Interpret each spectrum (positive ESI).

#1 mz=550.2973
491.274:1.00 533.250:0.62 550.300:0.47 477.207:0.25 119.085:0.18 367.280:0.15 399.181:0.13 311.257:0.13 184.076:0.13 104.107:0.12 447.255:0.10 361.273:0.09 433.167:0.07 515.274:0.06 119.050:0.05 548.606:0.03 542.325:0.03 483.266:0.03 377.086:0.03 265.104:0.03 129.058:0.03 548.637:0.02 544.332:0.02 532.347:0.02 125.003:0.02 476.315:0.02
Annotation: By mass alone: 119.085 C9H11+, 104.107 C5H14NO+. No formula scored well. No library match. It comes off at 74 s.

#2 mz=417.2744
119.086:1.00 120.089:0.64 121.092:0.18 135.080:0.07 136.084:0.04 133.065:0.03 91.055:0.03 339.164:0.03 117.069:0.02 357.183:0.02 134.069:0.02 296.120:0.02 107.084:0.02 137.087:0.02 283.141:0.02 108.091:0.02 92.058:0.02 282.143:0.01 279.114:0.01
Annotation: By mass alone: 119.086 C9H11+. Ranked ion formulas (unconfirmed): C24H37N2O4+ 0.40. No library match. It comes off at 38 s.

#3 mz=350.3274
151.096:1.00[C6H15O4+] 333.299:0.33[C19H41O4+ (NH3 lost)] 89.060:0.26 350.326:0.20[C19H44NO4+ (precursor)] 133.086:0.07 107.071:0.01
Annotation: Tentatively 2-[2-(2-tridecoxyethoxy)ethoxy]ethanol, CCCCCCCCCCCCCOCCOCCOCCO or a related isomer (C19H40O4, [M+NH4]+). It comes off at 140 s.
Chance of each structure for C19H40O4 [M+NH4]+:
2-[2-(2-tridecoxyethoxy)ethoxy]ethanol, CCCCCCCCCCCCCOCCOCCOCCO (0.51)
something else (0.49)

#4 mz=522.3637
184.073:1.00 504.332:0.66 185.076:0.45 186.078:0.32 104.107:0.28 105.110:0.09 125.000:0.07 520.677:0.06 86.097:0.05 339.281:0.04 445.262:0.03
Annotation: By mass alone: 104.107 C5H14NO+, 86.097 C5H12N+. Possible markers: 104.107 (choline). No formula scored well. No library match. It comes off at 81 s.

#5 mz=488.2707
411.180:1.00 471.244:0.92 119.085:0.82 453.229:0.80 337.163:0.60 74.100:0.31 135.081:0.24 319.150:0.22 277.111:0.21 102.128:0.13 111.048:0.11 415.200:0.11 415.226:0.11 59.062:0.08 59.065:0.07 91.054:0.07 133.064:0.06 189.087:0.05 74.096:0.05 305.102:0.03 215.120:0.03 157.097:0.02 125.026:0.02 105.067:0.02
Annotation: Losses from the precursor: NH3 to 471.244. By mass alone: 135.081 C9H11O+, 102.128 C6H16N+, 91.054 C7H7+, 59.062 C2H7N2+. No formula scored well. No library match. It comes off at 51 s.

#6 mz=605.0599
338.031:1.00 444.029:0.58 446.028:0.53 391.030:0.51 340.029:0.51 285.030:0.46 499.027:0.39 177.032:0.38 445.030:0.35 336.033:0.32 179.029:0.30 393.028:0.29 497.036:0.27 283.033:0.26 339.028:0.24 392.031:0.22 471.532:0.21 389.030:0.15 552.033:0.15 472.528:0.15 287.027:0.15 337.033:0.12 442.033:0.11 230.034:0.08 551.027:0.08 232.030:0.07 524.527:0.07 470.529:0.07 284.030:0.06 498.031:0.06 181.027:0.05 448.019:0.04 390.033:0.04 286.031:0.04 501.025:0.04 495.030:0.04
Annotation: Reads as inorganic or metal-containing ion. This scan alone may not settle the call. It comes off at 21 s.

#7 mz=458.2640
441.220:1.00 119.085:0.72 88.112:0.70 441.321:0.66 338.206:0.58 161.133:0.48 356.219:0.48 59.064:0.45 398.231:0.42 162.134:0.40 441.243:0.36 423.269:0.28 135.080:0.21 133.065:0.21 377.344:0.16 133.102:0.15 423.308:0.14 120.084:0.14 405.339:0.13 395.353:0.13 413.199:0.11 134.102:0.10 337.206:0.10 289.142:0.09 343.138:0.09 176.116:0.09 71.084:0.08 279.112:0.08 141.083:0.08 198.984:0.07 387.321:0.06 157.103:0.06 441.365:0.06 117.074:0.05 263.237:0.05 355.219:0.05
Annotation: By mass alone: 161.133 C12H17+, 133.102 C10H13+, 88.112 C5H14N+. No formula scored well. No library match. It comes off at 61 s.

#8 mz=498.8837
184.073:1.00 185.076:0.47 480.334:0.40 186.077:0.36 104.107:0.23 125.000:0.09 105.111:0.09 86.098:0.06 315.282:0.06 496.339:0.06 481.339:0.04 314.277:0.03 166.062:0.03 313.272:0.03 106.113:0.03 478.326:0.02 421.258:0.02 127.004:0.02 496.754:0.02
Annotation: By mass alone: 104.107 C5H14NO+, 86.098 C5H12N+. Possible markers: 104.107 (choline). No formula scored well. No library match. It comes off at 94 s.

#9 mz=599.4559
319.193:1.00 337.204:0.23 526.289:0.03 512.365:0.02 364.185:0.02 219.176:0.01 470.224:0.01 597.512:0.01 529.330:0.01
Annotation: Ranked ion formulas (unconfirmed): C40H59N2O2+ 0.14. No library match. It comes off at 115 s.

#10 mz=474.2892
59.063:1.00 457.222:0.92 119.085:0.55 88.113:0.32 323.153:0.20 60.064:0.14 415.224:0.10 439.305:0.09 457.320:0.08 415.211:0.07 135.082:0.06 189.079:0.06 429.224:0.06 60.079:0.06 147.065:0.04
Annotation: By mass alone: 119.085 C9H11+, 88.113 C5H14N+. No formula scored well. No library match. It comes off at 49 s.

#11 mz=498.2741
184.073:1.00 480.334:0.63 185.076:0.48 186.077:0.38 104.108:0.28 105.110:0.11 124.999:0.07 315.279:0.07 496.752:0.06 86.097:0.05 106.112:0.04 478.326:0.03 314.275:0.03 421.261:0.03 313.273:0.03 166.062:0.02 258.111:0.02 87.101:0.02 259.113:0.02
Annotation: By mass alone: 104.108 C5H14NO+, 86.097 C5H12N+. Possible markers: 104.108 (choline). No formula scored well. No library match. It comes off at 96 s.

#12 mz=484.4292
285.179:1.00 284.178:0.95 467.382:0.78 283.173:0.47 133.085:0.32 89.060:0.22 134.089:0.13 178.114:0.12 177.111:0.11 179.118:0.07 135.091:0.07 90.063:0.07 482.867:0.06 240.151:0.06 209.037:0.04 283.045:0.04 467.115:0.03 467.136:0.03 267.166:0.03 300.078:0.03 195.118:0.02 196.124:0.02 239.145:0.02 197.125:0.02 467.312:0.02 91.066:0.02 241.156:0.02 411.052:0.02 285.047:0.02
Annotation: By mass alone: 135.091 C8H11N2+, 89.060 C4H9O2+. Possible markers: 89.060 (polyethylene glycol unit). No formula scored well. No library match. It comes off at 127 s.

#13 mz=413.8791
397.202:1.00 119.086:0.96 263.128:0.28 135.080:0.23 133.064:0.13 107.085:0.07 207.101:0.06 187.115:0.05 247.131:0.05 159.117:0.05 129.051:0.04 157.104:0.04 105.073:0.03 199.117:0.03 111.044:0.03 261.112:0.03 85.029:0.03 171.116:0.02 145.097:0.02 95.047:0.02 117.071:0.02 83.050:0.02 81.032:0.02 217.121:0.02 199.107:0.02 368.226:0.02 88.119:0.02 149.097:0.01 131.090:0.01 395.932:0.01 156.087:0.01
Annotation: By mass alone: 119.086 C9H11+, 107.085 C8H11+. No formula scored well. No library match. It comes off at 51 s.

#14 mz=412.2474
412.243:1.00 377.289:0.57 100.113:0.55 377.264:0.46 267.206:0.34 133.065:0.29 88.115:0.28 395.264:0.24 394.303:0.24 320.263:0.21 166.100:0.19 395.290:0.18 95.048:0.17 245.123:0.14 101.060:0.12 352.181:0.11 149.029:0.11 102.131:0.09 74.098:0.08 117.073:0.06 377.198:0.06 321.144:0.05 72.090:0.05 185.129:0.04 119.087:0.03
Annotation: By mass alone: 101.060 C5H9O2+, 100.113 C6H14N+. No formula scored well. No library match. It comes off at 66 s.

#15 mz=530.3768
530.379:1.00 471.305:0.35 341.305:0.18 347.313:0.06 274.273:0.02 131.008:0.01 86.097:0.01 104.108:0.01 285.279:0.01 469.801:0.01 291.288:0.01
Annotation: Losses from the precursor: C3H9N to 471.305. Ranked ion formulas (unconfirmed): C27H52N3O7+ 0.08. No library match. It comes off at 135 s.

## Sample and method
Method: reversed phase LC-QTOF
Run type: pooled QC
Title: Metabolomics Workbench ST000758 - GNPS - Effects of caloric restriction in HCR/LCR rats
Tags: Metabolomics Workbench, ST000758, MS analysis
